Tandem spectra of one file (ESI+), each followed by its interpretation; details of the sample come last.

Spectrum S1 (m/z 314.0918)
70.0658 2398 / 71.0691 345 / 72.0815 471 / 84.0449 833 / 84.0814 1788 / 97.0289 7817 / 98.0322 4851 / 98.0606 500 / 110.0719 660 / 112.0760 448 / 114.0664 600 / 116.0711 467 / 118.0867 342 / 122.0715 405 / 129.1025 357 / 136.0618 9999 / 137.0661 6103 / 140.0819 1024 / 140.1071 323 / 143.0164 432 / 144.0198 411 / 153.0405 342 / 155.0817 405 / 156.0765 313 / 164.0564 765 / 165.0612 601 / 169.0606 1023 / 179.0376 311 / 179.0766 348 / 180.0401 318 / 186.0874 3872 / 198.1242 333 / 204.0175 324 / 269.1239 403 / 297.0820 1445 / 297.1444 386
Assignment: Tentatively 5'-Deoxy-5'-(methylsulfinyl)adenosine, C[S+]([O-])CC1OC(n2cnc3c(N)ncnc32)C(O)C1O or a related isomer (C11H15N5O4S, [M+H]+). Observed at 2.2 min.
Assigned peaks: 70.0658: C4H8N+; 72.0815: C4H10N+; 84.0449: C4H6NO+; 84.0814: C5H10N+; 97.0289: C5H5O2+; 98.0606: C5H8NO+; 110.0719: C5H8N3+; 112.0760: C6H10NO+; 114.0664: C4H8N3O+; 116.0711: C5H10NO2+; 122.0715: C6H8N3+; 136.0618: C5H6N5+; 140.0819: C6H10N3O+; 143.0164: C6H7O2S+; 155.0817: C7H11N2O2+; 164.0564: C6H6N5O+; 169.0606: C7H9N2O3+; 186.0874: C7H12N3O3+
Candidates for C11H15N5O4S [M+H]+, with the chance of each: 5'-Deoxy-5'-(methylsulfinyl)adenosine, C[S+]([O-])CC1OC(n2cnc3c(N)ncnc32)C(O)C1O: 34%; something else: 66%

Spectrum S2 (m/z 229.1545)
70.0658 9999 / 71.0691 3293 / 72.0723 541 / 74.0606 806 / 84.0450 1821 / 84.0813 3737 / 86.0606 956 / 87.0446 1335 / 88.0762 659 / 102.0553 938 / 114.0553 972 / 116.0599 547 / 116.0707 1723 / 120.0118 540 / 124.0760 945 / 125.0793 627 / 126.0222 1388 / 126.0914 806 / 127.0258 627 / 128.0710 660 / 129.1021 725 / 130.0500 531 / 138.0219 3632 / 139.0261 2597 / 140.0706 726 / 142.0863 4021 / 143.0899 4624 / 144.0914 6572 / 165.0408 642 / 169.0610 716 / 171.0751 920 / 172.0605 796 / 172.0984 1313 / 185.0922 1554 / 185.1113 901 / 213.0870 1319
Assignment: C11H21N2O3+; most likely C11H20N2O3 as [M+H]+. No structure assigned. Observed at 1.9 min.

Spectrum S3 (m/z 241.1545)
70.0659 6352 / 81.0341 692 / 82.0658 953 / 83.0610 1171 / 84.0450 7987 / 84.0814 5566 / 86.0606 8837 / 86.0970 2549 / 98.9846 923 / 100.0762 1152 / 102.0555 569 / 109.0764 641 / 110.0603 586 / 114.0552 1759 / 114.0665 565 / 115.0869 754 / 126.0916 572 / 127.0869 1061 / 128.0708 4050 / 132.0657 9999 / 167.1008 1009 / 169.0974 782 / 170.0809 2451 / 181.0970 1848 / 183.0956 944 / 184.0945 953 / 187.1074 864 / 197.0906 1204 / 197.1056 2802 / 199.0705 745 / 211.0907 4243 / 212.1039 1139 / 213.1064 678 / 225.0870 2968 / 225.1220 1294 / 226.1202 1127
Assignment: Ion formula probably C12H21N2O3+. Observed at 2.0 min.
Assigned peaks: 70.0659: C4H8N+; 81.0341: C5H5O+; 82.0658: C5H8N+; 83.0610: C4H7N2+; 84.0450: C4H6NO+; 84.0814: C5H10N+; 86.0606: C4H8NO+; 86.0970: C5H12N+; 100.0762: C5H10NO+; 102.0555: C4H8NO2+; 109.0764: C6H9N2+; 110.0603: C6H8NO+; 114.0552: C5H8NO2+; 115.0869: C5H11N2O+; 126.0916: C7H12NO+; 127.0869: C6H11N2O+; 128.0708: C6H10NO2+; 132.0657: C5H10NO3+; 169.0974: C8H13N2O2+ (loss of C4H8O); 170.0809: C8H12NO3+ (loss of C4H9N); 181.0970: C9H13N2O2+ (loss of C3H8O); 187.1074: C8H15N2O3+ (loss of C4H6); 197.1056: C10H15NO3+•

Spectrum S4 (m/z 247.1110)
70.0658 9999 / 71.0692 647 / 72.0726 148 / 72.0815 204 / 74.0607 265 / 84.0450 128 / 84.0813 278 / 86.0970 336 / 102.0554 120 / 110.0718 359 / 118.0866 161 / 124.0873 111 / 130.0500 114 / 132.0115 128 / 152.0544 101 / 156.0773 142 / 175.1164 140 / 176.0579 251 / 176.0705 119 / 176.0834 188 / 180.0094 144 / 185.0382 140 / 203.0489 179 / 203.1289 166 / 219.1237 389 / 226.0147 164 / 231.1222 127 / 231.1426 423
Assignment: Tentatively Prolyl-Methionine, CSCCC(NC(=O)C1CCCN1)C(=O)O or a related isomer (C10H18N2O3S, [M+H]+). Likely class: Carboxylic acids and derivatives. Observed at 2.3 min.
Assigned peaks: 70.0658: C4H8N+
Candidates for C10H18N2O3S [M+H]+, with the chance of each: Prolyl-Methionine, CSCCC(NC(=O)C1CCCN1)C(=O)O: 63%; something else: 37%

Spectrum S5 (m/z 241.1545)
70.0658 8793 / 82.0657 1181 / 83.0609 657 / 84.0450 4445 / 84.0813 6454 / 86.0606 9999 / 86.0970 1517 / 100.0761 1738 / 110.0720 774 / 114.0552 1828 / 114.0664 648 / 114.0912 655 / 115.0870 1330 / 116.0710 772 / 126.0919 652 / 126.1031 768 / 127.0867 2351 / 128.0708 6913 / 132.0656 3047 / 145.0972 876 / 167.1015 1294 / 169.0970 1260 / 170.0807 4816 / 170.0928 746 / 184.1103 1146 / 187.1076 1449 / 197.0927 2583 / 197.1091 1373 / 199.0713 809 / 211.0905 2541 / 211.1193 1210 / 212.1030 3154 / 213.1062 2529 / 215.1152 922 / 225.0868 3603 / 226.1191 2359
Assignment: Ion formula probably C12H21N2O3+. This scan alone may not settle the call. Observed at 2.3 min.
Assigned peaks: 70.0658: C4H8N+; 82.0657: C5H8N+; 83.0609: C4H7N2+; 84.0450: C4H6NO+; 84.0813: C5H10N+; 86.0606: C4H8NO+; 86.0970: C5H12N+; 100.0761: C5H10NO+; 114.0552: C5H8NO2+; 114.0912: C6H12NO+; 115.0870: C5H11N2O+; 116.0710: C5H10NO2+; 126.0919: C7H12NO+; 127.0867: C6H11N2O+; 128.0708: C6H10NO2+; 132.0656: C5H10NO3+; 145.0972: C6H13N2O2+ (loss of C6H8O); 169.0970: C8H13N2O2+ (loss of C4H8O); 170.0807: C8H12NO3+ (loss of C4H9N); 187.1076: C8H15N2O3+ (loss of C4H6); 197.0927: C9H13N2O3+ (loss of C3H8)

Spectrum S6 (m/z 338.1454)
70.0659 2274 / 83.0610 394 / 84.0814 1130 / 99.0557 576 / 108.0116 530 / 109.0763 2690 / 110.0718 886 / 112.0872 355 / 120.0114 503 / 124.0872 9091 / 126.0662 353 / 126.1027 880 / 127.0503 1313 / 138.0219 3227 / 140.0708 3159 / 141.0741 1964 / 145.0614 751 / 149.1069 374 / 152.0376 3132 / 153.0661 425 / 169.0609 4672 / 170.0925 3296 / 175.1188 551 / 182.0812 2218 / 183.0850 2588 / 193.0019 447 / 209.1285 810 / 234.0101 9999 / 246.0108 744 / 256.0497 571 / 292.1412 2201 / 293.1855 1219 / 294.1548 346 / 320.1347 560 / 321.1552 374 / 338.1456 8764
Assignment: C14H20N5O5+; most likely C14H19N5O5 as [M+H]+. No structure assigned. Observed at 2.1 min.
Assigned peaks: 70.0659: C4H8N+; 84.0814: C5H10N+; 99.0557: C4H7N2O+; 109.0763: C6H9N2+; 110.0718: C5H8N3+; 124.0872: C6H10N3+; 126.1027: C6H12N3+; 127.0503: C5H7N2O2+; 140.0708: C7H10NO2+; 145.0614: C5H9N2O3+; 153.0661: C7H9N2O2+; 169.0609: C7H9N2O3+; 170.0925: C7H12N3O2+; 175.1188: C6H15N4O2+; 182.0812: C9H12NO3+; 209.1285: C11H17N2O2+; 292.1412: C13H18N5O3+ (loss of CH2O2); 320.1347: C14H18N5O4+ (loss of H2O); 338.1456: C14H20N5O5+ (precursor)

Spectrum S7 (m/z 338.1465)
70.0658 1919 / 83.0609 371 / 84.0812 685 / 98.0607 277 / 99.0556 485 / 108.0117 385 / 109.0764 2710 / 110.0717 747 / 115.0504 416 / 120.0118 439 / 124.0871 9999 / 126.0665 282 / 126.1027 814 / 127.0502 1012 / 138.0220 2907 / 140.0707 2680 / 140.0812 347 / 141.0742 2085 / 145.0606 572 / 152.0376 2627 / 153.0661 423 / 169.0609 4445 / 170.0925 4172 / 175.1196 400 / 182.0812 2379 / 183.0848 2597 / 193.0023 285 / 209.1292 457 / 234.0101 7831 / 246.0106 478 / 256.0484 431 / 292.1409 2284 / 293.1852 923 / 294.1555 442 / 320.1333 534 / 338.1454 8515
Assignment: C14H20N5O5+; most likely C14H19N5O5 as [M+H]+. No structure assigned. Observed at 2.1 min.
Assigned peaks: 70.0658: C4H8N+; 84.0812: C5H10N+; 99.0556: C4H7N2O+; 109.0764: C6H9N2+; 110.0717: C5H8N3+; 115.0504: C4H7N2O2+; 124.0871: C6H10N3+; 126.1027: C6H12N3+; 127.0502: C5H7N2O2+; 140.0707: C7H10NO2+; 145.0606: C5H9N2O3+; 153.0661: C7H9N2O2+; 169.0609: C7H9N2O3+; 170.0925: C7H12N3O2+; 175.1196: C6H15N4O2+; 182.0812: C9H12NO3+; 209.1292: C11H17N2O2+; 292.1409: C13H18N5O3+ (loss of CH2O2); 294.1555: C13H20N5O3+ (loss of CO2); 338.1454: C14H20N5O5+ (precursor)

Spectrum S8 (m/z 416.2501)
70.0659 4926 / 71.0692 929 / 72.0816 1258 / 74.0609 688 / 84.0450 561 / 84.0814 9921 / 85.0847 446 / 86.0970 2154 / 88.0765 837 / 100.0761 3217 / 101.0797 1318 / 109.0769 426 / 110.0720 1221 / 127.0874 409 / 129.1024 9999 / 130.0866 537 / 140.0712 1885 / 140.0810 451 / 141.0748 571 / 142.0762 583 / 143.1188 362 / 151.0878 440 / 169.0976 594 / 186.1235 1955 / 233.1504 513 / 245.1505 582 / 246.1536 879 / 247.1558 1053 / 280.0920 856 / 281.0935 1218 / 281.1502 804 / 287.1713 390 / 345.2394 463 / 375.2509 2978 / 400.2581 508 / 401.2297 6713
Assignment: Ion formula probably C18H34N5O6+. Observed at 2.3 min.
Assigned peaks: 70.0659: C4H8N+; 72.0816: C4H10N+; 74.0609: C3H8NO+; 84.0450: C4H6NO+; 84.0814: C5H10N+; 86.0970: C5H12N+; 88.0765: C4H10NO+; 100.0761: C5H10NO+; 109.0769: C6H9N2+; 110.0720: C5H8N3+; 127.0874: C6H11N2O+; 129.1024: C6H13N2O+; 130.0866: C6H12NO2+; 140.0712: C7H10NO2+; 151.0878: C8H11N2O+; 169.0976: C8H13N2O2+; 186.1235: C8H16N3O2+; 233.1504: C10H21N2O4+; 245.1505: C11H21N2O4+; 281.1502: C14H21N2O4+; 345.2394: C17H33N2O5+ (loss of CHN3O)

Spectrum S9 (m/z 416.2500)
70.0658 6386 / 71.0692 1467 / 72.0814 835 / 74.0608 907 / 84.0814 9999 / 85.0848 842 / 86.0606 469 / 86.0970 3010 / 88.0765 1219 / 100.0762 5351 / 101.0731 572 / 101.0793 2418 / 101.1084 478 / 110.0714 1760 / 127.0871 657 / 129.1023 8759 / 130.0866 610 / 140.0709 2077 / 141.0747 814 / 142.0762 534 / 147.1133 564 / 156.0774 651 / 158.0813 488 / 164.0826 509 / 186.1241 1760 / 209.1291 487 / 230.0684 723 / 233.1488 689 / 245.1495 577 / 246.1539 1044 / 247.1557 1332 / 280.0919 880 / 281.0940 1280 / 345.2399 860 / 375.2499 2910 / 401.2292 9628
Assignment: Ion formula probably C18H34N5O6+. Observed at 2.3 min.
Assigned peaks: 70.0658: C4H8N+; 72.0814: C4H10N+; 74.0608: C3H8NO+; 84.0814: C5H10N+; 86.0606: C4H8NO+; 86.0970: C5H12N+; 88.0765: C4H10NO+; 100.0762: C5H10NO+; 101.1084: C5H13N2+; 110.0714: C5H8N3+; 127.0871: C6H11N2O+; 129.1023: C6H13N2O+; 130.0866: C6H12NO2+; 140.0709: C7H10NO2+; 147.1133: C6H15N2O2+; 156.0774: C6H10N3O2+; 158.0813: C7H12NO3+; 164.0826: C8H10N3O+; 186.1241: C8H16N3O2+; 209.1291: C11H17N2O2+; 245.1495: C11H21N2O4+; 345.2399: C17H33N2O5+ (loss of CHN3O); 401.2292: C17H31N5O6+•

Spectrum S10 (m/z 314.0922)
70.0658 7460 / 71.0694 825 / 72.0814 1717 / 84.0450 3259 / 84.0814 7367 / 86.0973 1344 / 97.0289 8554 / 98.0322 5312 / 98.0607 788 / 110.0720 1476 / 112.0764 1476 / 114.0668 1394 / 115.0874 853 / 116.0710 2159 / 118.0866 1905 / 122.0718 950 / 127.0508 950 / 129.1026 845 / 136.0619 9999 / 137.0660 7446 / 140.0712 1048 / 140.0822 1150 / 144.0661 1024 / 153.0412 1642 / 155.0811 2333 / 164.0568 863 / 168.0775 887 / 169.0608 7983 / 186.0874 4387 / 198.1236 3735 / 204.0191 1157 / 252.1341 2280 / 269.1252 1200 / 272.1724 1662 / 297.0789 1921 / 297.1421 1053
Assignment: Tentatively 5'-Deoxy-5'-(methylsulfinyl)adenosine, C[S+]([O-])CC1OC(n2cnc3c(N)ncnc32)C(O)C1O (C11H15N5O4S, [M+H]+). This scan alone may not settle the call. Observed at 2.3 min.
Assigned peaks: 70.0658: C4H8N+; 72.0814: C4H10N+; 84.0450: C4H6NO+; 84.0814: C5H10N+; 86.0973: C5H12N+; 97.0289: C5H5O2+; 98.0607: C5H8NO+; 110.0720: C5H8N3+; 112.0764: C6H10NO+; 114.0668: C4H8N3O+; 115.0874: C5H11N2O+; 116.0710: C5H10NO2+; 118.0866: C5H12NO2+; 122.0718: C6H8N3+; 127.0508: C5H7N2O2+; 129.1026: C6H13N2O+; 136.0619: C5H6N5+; 140.0712: C7H10NO2+; 140.0822: C6H10N3O+; 144.0661: C6H10NO3+; 153.0412: C5H5N4O2+; 155.0811: C7H11N2O2+; 164.0568: C6H6N5O+; 168.0775: C7H10N3O2+; 169.0608: C7H9N2O3+; 186.0874: C7H12N3O3+; 198.1236: C9H16N3O2+
Candidates for C11H15N5O4S [M+H]+, with the chance of each: 5'-Deoxy-5'-(methylsulfinyl)adenosine, C[S+]([O-])CC1OC(n2cnc3c(N)ncnc32)C(O)C1O: 58%; something else: 42%

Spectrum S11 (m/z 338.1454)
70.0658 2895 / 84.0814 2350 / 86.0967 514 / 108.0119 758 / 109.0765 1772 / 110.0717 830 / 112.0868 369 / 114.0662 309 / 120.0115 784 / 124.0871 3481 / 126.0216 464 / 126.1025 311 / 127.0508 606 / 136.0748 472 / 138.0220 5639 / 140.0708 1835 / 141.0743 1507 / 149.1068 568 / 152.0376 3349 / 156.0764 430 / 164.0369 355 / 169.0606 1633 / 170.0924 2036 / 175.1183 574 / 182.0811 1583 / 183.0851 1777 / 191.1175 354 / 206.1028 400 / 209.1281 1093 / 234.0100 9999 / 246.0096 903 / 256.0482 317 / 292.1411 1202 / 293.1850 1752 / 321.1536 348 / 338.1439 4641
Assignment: C14H20N5O5+; most likely C14H19N5O5 as [M+H]+. No structure assigned. Observed at 2.2 min.
Assigned peaks: 70.0658: C4H8N+; 84.0814: C5H10N+; 86.0967: C5H12N+; 109.0765: C6H9N2+; 110.0717: C5H8N3+; 124.0871: C6H10N3+; 127.0508: C5H7N2O2+; 140.0708: C7H10NO2+; 149.1068: C9H13N2+; 156.0764: C6H10N3O2+; 169.0606: C7H9N2O3+; 170.0924: C7H12N3O2+; 175.1183: C6H15N4O2+; 182.0811: C9H12NO3+; 206.1028: C8H16NO5+; 209.1281: C11H17N2O2+; 292.1411: C13H18N5O3+ (loss of CH2O2); 338.1439: C14H20N5O5+ (precursor)

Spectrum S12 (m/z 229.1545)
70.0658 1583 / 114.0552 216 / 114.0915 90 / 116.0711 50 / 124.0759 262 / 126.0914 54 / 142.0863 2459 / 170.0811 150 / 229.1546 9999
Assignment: Tentatively Tmap, CC(C(=O)N1CCCC1C(=O)[O-])[N+](C)(C)C or a related isomer (C11H21N2O3, [M]+). Observed at 2.3 min.
Assigned peaks: 70.0658: C4H8N+; 114.0552: C5H8NO2+; 124.0759: C7H10NO+; 142.0863: C7H12NO2+ (loss of C4H9NO); 170.0811: C8H12NO3+ (loss of C3H9N); 229.1546: C11H21N2O3+ (precursor)
Candidates for C11H20N2O3 [M]+, with the chance of each: Tmap, CC(C(=O)N1CCCC1C(=O)[O-])[N+](C)(C)C: 40%; something else: 60%

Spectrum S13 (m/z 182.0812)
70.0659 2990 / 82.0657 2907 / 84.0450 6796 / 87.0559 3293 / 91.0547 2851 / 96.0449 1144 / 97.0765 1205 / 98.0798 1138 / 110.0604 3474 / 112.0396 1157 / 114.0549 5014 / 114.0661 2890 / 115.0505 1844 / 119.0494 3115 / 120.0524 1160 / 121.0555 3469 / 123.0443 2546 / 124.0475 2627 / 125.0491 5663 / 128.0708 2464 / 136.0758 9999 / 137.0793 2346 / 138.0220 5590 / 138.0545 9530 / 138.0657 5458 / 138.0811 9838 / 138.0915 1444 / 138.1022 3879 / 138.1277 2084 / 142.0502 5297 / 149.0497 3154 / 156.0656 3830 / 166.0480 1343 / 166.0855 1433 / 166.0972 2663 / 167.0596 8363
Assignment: C9H12NO3+; most likely C9H11NO3 as [M+H]+. No structure assigned. Observed at 2.1 min.

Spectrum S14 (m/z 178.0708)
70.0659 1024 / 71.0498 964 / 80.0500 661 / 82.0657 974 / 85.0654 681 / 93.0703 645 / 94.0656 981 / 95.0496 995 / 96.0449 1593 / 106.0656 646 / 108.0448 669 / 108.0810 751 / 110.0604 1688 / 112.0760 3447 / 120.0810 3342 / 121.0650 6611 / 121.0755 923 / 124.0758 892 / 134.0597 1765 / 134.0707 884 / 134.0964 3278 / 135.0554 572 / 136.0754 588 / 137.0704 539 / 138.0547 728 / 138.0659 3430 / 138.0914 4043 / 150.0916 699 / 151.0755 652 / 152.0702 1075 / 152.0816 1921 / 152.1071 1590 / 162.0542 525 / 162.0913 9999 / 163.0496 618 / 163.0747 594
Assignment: Fragments with one fitting formula: 124.0758 C7H10NO+, 112.0760 C6H10NO+, 110.0604 C6H8NO+, 108.0810 C7H10N+, 106.0656 C7H8N+, 94.0656 C6H8N+, 93.0703 C7H9+, 80.0500 C5H6N+, 71.0498 C4H7O+, 70.0659 C4H8N+. Formula: undetermined. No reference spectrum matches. Observed at 1.9 min.

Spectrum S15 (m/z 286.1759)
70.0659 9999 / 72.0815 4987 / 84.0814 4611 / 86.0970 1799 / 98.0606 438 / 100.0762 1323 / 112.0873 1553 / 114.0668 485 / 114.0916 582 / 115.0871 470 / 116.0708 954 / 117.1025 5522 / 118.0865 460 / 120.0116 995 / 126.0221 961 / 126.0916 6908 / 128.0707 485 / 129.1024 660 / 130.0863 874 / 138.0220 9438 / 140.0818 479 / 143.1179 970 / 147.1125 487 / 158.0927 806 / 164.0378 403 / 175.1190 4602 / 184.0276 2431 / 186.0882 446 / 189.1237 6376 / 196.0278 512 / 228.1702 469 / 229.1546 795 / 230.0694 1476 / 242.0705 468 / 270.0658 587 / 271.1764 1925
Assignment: C13H24N3O4+; most likely C13H23N3O4 as [M+H]+. No structure assigned. Likely class: Carboxylic acids and derivatives. Observed at 2.4 min.
Assigned peaks: 70.0659: C4H8N+; 72.0815: C4H10N+; 84.0814: C5H10N+; 86.0970: C5H12N+; 98.0606: C5H8NO+; 100.0762: C5H10NO+; 112.0873: C5H10N3+; 114.0668: C4H8N3O+; 114.0916: C6H12NO+; 115.0871: C5H11N2O+; 116.0708: C5H10NO2+; 117.1025: C5H13N2O+; 118.0865: C5H12NO2+; 126.0916: C7H12NO+; 128.0707: C6H10NO2+; 129.1024: C6H13N2O+; 130.0863: C6H12NO2+; 140.0818: C6H10N3O+; 143.1179: C7H15N2O+; 147.1125: C6H15N2O2+; 158.0927: C6H12N3O2+; 186.0882: C7H12N3O3+; 189.1237: C8H17N2O3+ (loss of C5H7NO); 228.1702: C11H22N3O2+ (loss of C2H2O2); 229.1546: C11H21N2O3+ (loss of C2H3NO)
Candidates for C13H23N3O4 [M+H]+, with the chance of each: Pro-Gly-Ile, CCC(C)C(NC(=O)CNC(=O)C1CCCN1)C(=O)O: 15%; something else: 85%

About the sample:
Mass spectrometer: Q Exactive
Sample metadata: extract: methanol; run type: medium control; medium: SY
Project: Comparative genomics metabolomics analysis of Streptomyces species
